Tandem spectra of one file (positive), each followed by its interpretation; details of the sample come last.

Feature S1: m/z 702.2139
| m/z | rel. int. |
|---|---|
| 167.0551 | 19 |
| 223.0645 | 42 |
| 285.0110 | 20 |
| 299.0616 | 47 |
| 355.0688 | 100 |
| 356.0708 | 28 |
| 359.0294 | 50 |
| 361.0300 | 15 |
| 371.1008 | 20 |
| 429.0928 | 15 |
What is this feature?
Likely siloxane background ion. Observed at 637 s.

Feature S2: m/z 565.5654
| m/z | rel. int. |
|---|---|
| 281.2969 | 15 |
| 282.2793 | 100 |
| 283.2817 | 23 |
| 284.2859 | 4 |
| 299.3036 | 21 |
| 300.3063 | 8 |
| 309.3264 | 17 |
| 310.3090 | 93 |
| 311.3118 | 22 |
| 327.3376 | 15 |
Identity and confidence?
Composition C36H73N2O2+; not identified further. A better scan would help confirm this. Observed at 563 s.

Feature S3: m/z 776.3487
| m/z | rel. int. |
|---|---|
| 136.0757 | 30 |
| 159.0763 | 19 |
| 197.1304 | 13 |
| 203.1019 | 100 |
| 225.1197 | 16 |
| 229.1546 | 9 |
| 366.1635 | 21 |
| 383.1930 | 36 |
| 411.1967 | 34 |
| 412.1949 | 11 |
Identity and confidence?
Likely formula C35H49N7O13 ([M+H]+, ion C35H50N7O13+). A better scan would help confirm this. Observed at 437 s.
Peaks:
- 136.0757 C8H10NO+
- 159.0763 C6H11N2O3+
- 203.1019 C8H15N2O4+
- 229.1546 C11H21N2O3+
- 366.1635 C17H24N3O6+

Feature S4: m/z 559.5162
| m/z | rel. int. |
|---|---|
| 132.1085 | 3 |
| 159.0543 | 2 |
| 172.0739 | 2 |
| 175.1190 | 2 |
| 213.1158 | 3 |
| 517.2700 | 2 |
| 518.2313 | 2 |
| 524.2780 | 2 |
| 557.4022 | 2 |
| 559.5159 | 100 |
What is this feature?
Composition C34H68N2NaO2+; not identified further. This ion alone may not settle the call. Observed at 629 s.

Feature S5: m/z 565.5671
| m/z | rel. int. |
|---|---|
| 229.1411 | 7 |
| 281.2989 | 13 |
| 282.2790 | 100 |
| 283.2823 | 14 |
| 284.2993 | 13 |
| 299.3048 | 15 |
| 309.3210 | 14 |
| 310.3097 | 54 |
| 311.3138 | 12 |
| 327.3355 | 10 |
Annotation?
[M+H]+ of C36H72N2O2; probably N-[2-(hexadecanoylamino)ethyl]octadecanamide, CCCCCCCCCCCCCCCCCC(=O)NCCNC(=O)CCCCCCCCCCCCCCC or a near isomer. Likely class: Fatty Acyls. A better scan would help confirm this. Observed at 642 s.
Peaks:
- 282.2790 C18H36NO+
- 299.3048 C18H39N2O+
- 310.3097 C20H40NO+
- 327.3355 C20H43N2O+
Candidates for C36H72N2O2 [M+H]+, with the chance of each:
- N-[2-(hexadecanoylamino)ethyl]octadecanamide, CCCCCCCCCCCCCCCCCC(=O)NCCNC(=O)CCCCCCCCCCCCCCC: 0.74
- something else: 0.26

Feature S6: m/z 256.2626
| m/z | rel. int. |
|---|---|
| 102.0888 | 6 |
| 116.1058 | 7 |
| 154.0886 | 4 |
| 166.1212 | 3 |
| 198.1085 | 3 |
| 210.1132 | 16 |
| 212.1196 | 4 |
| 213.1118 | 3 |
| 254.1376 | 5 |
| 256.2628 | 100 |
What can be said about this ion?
Best ion formula, uncertain: C16H34NO+. A better scan would help confirm this. Observed at 607 s.

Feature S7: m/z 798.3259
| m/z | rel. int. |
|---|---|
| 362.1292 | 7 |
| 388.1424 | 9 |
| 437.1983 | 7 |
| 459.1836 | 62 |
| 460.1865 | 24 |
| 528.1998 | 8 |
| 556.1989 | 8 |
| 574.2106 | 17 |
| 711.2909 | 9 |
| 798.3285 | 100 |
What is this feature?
Likely formula C35H49N7O13 ([M+Na]+, ion C35H49N7NaO13+). Likely class: Polypeptides. This ion alone may not settle the call. Observed at 440 s.
Peaks:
- 528.1998 C18H31N7NaO10+
- 711.2909 C32H44N6NaO11+ loss of C3H5NO2
- 798.3285 C35H49N7NaO13+ precursor

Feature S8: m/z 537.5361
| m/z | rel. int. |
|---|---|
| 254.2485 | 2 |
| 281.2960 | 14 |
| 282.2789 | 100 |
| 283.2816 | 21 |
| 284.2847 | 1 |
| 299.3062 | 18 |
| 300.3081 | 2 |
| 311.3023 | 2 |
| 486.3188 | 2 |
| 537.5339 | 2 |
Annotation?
Tentatively N-[2-(hexadecanoylamino)ethyl]hexadecanamide, CCCCCCCCCCCCCCCC(=O)NCCNC(=O)CCCCCCCCCCCCCCC or a related isomer (C34H68N2O2, [M+H]+). A better scan would help confirm this. Observed at 624 s.
Peaks:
- 282.2789 C18H36NO+
- 537.5339 C34H69N2O2+ precursor
Candidates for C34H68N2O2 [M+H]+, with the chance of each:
- N-[2-(hexadecanoylamino)ethyl]hexadecanamide, CCCCCCCCCCCCCCCC(=O)NCCNC(=O)CCCCCCCCCCCCCCC: 0.55
- 2-hexyl-N-[2-(2-hexyldecanoylamino)ethyl]decanamide, CCCCCCCCC(CCCCCC)C(=O)NCCNC(=O)C(CCCCCC)CCCCCCCC: 0.03
- something else: 0.42

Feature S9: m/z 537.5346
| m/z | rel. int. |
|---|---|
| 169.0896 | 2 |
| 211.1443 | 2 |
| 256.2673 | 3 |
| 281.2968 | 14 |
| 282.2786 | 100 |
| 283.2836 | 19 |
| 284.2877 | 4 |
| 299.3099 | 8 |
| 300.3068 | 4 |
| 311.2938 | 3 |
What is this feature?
Tentatively N-[2-(hexadecanoylamino)ethyl]hexadecanamide, CCCCCCCCCCCCCCCC(=O)NCCNC(=O)CCCCCCCCCCCCCCC or a related isomer (C34H68N2O2, [M+H]+). Likely class: Fatty Acyls. Observed at 618 s.
Peaks:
- 282.2786 C18H36NO+
Candidates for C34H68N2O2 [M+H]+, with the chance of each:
- N-[2-(hexadecanoylamino)ethyl]hexadecanamide, CCCCCCCCCCCCCCCC(=O)NCCNC(=O)CCCCCCCCCCCCCCC: 0.42
- something else: 0.58

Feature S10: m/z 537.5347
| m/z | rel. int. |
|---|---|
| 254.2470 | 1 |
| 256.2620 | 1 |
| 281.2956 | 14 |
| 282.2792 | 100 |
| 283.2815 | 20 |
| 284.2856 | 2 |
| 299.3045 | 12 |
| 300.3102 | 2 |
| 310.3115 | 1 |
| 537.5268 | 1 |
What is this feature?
Composition C34H69N2O2+; not identified further. Observed at 628 s.

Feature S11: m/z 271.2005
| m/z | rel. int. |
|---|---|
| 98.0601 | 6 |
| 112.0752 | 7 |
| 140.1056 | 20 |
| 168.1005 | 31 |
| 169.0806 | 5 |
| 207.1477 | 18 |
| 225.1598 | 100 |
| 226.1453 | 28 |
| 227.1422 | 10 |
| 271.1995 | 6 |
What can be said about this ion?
Small ions: 112.0752 C6H10NO+, 98.0601 C5H8NO+. Observed at 650 s.

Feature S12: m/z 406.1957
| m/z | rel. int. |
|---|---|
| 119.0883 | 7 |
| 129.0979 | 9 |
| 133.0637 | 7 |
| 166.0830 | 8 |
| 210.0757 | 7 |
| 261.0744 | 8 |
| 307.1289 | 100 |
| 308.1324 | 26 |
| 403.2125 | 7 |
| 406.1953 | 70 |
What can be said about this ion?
Likely formula C18H29N3O6 ([M+Na]+, ion C18H29N3NaO6+). A better scan would help confirm this. Observed at 385 s.
Peaks:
- 133.0637 C9H9O+
- 166.0830 C7H13NNaO2+
- 210.0757 C10H12NO4+
- 406.1953 C18H29N3NaO6+ precursor

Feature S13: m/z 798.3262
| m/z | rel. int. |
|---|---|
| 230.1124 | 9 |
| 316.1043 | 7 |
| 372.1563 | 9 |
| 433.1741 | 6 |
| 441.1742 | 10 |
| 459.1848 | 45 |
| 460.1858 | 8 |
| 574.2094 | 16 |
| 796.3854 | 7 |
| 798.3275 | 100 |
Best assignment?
Likely formula C35H49N7O13 ([M+Na]+, ion C35H49N7NaO13+). Likely class: Polypeptides. This ion alone may not settle the call. Observed at 439 s.
Peaks:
- 316.1043 C17H15N3NaO2+
- 798.3275 C35H49N7NaO13+ precursor

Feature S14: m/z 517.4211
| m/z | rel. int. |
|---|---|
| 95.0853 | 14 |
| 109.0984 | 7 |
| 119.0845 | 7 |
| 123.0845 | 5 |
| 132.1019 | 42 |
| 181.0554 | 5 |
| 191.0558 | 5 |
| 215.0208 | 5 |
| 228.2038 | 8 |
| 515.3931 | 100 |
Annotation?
Small ions: 132.1019 C6H14NO2+, 119.0845 C9H11+, 95.0853 C7H11+. Observed at 626 s.

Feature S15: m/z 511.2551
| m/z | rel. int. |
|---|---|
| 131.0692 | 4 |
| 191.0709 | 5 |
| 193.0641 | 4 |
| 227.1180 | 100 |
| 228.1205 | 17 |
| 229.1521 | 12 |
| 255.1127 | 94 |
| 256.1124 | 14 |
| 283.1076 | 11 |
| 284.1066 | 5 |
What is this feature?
Likely formula C27H34N4O6 ([M+H]+, ion C27H35N4O6+). Observed at 388 s.

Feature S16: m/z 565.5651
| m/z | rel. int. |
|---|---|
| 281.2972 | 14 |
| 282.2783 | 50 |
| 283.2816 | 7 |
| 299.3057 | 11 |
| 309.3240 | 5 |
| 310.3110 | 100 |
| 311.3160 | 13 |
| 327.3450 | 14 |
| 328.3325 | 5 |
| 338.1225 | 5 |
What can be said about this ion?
Composition C36H73N2O2+; not identified further. A better scan would help confirm this. Observed at 527 s.

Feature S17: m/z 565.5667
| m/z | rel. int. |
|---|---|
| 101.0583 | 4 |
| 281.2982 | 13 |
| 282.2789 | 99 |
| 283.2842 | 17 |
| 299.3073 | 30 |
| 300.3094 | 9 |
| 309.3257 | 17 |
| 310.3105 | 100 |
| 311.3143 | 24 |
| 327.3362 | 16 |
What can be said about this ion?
[M+H]+ of C36H72N2O2; probably N-[2-(hexadecanoylamino)ethyl]octadecanamide, CCCCCCCCCCCCCCCCCC(=O)NCCNC(=O)CCCCCCCCCCCCCCC or a near isomer. Likely class: Fatty Acyls. A better scan would help confirm this. Observed at 613 s.
Peaks:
- 101.0583 C5H9O2+
- 282.2789 C18H36NO+
- 309.3257 C20H41N2+
- 310.3105 C20H40NO+
- 327.3362 C20H43N2O+
Candidates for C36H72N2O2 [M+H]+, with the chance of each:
- N-[2-(hexadecanoylamino)ethyl]octadecanamide, CCCCCCCCCCCCCCCCCC(=O)NCCNC(=O)CCCCCCCCCCCCCCC: 0.73
- something else: 0.27

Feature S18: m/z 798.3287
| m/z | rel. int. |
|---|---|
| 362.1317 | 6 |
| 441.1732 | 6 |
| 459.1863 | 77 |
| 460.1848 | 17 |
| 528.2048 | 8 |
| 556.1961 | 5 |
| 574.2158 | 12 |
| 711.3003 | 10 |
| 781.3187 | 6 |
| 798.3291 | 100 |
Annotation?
Likely formula C35H49N7O13 ([M+Na]+, ion C35H49N7NaO13+). This ion alone may not settle the call. Observed at 444 s.

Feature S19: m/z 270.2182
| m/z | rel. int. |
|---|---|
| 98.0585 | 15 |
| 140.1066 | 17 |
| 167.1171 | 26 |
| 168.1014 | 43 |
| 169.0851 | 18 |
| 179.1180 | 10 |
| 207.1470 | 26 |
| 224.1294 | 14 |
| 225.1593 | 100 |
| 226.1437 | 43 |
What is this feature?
Likely formula C14H27N3O2 ([M+H]+, ion C14H28N3O2+). A better scan would help confirm this. Observed at 660 s.
Peaks:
- 140.1066 C8H14NO+
- 167.1171 C9H15N2O+
- 168.1014 C9H14NO2+
- 225.1593 C12H21N2O2+ loss of C2H7N

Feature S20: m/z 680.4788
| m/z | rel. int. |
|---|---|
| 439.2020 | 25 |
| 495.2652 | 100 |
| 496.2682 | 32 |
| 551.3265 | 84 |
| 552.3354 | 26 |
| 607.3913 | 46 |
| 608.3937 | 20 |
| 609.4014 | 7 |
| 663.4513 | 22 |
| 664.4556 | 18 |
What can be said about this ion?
[M+NH4]+ of C42H63O4P, probably Tris(2,4-di-tert-butylphenyl)phosphate, CC(C)(C)c1ccc(OP(=O)(Oc2ccc(C(C)(C)C)cc2C(C)(C)C)Oc2ccc(C(C)(C)C)cc2C(C)(C)C)c(C(C)(C)C)c1. Likely class: Organic phosphoric acids and derivatives. Observed at 597 s.
Peaks:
- 439.2020 C26H32O4P+
- 495.2652 C30H40O4P+
- 551.3265 C34H48O4P+
- 552.3354 C34H49O4P+•
- 609.4014 C38H58O4P+ loss of C4H9N
- 663.4513 C42H64O4P+ loss of NH3
- 664.4556 C42H65O4P+•
Candidates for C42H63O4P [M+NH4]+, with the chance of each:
- Tris(2,4-di-tert-butylphenyl)phosphate, CC(C)(C)c1ccc(OP(=O)(Oc2ccc(C(C)(C)C)cc2C(C)(C)C)Oc2ccc(C(C)(C)C)cc2C(C)(C)C)c(C(C)(C)C)c1: 0.80
- something else: 0.20

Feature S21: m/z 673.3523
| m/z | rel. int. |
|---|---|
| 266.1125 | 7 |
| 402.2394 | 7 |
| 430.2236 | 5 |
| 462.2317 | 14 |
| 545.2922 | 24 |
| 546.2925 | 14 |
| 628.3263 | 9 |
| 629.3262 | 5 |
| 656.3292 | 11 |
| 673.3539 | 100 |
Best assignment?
Likely formula C31H50N6O9 ([M+Na]+, ion C31H50N6NaO9+). A better scan would help confirm this. Observed at 413 s.
Peaks:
- 266.1125 C12H16N3O4+
- 402.2394 C25H33NNaO2+
- 430.2236 C16H33N5NaO7+
- 628.3263 C30H47N5NaO8+ loss of CH3NO
- 673.3539 C31H50N6NaO9+ precursor

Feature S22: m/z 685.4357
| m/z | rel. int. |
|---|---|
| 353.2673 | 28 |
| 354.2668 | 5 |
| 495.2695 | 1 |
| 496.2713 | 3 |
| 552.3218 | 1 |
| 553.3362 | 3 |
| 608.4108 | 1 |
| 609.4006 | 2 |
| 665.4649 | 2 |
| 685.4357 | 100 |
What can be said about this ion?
Best ion formula, uncertain: C42H63NaO4P+. This ion alone may not settle the call. Observed at 593 s.

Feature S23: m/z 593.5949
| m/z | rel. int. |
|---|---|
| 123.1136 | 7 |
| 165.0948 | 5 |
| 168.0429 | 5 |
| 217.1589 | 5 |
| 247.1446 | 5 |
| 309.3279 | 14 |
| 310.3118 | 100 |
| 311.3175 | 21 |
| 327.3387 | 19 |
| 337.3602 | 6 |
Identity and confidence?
Best ion formula, uncertain: C38H77N2O2+. The call may need more than this one scan. Observed at 653 s.

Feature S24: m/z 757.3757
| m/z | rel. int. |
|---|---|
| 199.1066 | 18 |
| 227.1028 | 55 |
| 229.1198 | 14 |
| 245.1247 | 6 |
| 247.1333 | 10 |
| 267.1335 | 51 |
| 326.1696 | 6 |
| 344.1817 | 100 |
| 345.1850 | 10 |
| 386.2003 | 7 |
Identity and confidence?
Best ion formula, uncertain: C37H53N6O11+. Observed at 415 s.
Peaks:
- 199.1066 C9H15N2O3+
- 227.1028 C11H11N6+
- 229.1198 C13H15N3O+•
- 247.1333 C18H17N+•
- 326.1696 C15H24N3O5+

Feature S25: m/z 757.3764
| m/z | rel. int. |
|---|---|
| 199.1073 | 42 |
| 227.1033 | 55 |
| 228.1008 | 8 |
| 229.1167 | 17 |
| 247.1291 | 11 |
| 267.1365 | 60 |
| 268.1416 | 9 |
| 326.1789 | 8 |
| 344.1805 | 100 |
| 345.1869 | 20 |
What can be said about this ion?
Best ion formula, uncertain: C37H53N6O11+. A better scan would help confirm this. Observed at 412 s.
Peaks:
- 199.1073 C9H15N2O3+
- 227.1033 C11H11N6+
- 228.1008 C14H14NO2+
- 229.1167 C10H17N2O4+
- 247.1291 C11H15N6O+
- 267.1365 C18H19O2+
- 326.1789 C13H28NO8+
- 344.1805 C15H26N3O6+

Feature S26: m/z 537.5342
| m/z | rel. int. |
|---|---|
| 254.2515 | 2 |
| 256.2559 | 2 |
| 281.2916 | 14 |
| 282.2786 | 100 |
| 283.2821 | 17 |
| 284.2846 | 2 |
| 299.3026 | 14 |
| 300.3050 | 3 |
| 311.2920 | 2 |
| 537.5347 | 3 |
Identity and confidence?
Tentatively N-[2-(hexadecanoylamino)ethyl]hexadecanamide, CCCCCCCCCCCCCCCC(=O)NCCNC(=O)CCCCCCCCCCCCCCC or a related isomer (C34H68N2O2, [M+H]+). Likely class: Fatty Acyls. A better scan would help confirm this. Observed at 622 s.
Peaks:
- 282.2786 C18H36NO+
- 537.5347 C34H69N2O2+ precursor
Candidates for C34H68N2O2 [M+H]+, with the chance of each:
- N-[2-(hexadecanoylamino)ethyl]hexadecanamide, CCCCCCCCCCCCCCCC(=O)NCCNC(=O)CCCCCCCCCCCCCCC: 0.68
- 2-hexyl-N-[2-(2-hexyldecanoylamino)ethyl]decanamide, CCCCCCCCC(CCCCCC)C(=O)NCCNC(=O)C(CCCCCC)CCCCCCCC: 0.04
- something else: 0.28

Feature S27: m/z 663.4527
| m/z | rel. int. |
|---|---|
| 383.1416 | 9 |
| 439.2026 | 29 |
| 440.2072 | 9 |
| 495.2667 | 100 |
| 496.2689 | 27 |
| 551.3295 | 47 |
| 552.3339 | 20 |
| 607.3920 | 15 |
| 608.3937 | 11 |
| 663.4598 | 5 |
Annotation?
Composition C42H64O4P+; not identified further. Observed at 595 s.

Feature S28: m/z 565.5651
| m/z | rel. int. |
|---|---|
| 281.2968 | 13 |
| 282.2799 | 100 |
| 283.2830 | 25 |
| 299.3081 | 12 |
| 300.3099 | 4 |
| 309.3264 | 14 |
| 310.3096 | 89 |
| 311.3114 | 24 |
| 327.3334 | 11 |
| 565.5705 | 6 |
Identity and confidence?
Composition C36H73N2O2+; not identified further. A better scan would help confirm this. Observed at 565 s.

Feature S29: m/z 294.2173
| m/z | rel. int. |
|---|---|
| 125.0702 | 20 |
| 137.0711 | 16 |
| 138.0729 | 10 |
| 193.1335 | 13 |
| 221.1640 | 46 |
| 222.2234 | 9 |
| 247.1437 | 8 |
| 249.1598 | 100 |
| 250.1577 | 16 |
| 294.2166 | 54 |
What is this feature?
Precursor loses C2H7N to 249.1598. Small ions: 125.0702 C6H9N2O+. Observed at 611 s.

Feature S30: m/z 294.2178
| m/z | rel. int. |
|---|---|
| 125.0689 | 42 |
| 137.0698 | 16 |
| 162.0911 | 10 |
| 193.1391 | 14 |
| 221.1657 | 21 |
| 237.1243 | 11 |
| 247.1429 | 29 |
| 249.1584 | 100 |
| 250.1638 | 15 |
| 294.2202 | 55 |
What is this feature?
Precursor loses C2H7N to 249.1584. Observed at 641 s.

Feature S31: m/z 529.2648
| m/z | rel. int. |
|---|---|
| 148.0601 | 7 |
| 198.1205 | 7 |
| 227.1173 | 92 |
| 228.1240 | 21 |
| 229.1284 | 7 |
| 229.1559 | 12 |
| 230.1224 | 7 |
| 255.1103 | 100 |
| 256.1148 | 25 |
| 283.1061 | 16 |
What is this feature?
Best ion formula, uncertain: C27H37N4O7+. This ion alone may not settle the call. Observed at 392 s.
Peaks:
- 148.0601 C5H10NO4+
- 227.1173 C14H15N2O+
- 228.1240 C14H16N2O+•
- 229.1559 C14H19N3+•
- 283.1061 C16H15N2O3+

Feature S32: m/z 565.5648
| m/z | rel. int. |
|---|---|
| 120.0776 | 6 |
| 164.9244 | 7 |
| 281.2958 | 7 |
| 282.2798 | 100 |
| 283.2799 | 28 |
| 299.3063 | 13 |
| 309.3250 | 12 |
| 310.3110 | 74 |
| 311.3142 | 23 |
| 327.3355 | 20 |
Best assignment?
Composition C36H73N2O2+; not identified further. A better scan would help confirm this. Observed at 532 s.

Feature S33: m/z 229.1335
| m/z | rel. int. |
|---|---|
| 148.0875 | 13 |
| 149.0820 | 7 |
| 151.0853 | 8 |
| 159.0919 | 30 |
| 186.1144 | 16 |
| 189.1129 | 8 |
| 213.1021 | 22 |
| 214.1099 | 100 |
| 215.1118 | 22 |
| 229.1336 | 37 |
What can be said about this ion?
Likely formula C14H16N2O ([M+H]+, ion C14H17N2O+). A better scan would help confirm this. Observed at 409 s.
Peaks:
- 148.0875 C10H12O+•
- 151.0853 C8H11N2O+ loss of C6H6
- 159.0919 C10H11N2+ loss of C4H6O
- 186.1144 C12H14N2+•
- 213.1021 C13H13N2O+ loss of CH4
- 214.1099 C13H14N2O+•
- 229.1336 C14H17N2O+ precursor
Candidates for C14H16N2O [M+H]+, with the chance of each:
- 7-methoxy-1,2,3,4-tetrahydroacridin-9-amine, COc1ccc2nc3c(c(N)c2c1)CCCC3: 0.21
- something else: 0.79

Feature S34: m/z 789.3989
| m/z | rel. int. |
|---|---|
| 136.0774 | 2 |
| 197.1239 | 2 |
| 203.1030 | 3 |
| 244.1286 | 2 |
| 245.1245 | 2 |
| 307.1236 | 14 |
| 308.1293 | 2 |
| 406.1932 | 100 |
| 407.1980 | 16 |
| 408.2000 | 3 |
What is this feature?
Best ion formula, uncertain: C36H58N6NaO12+. Observed at 388 s.

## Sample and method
Species: Staphylococcus aureus
Mass spectrometer: maXis
Material: culture supernatant
Strain: JE2
Time: day 7
Treatment: monoculture
Medium: BHI broth, anaerobic
Extract: methanol-water (4:1)
Dataset: C.acnes and S.aureus BHI coculture
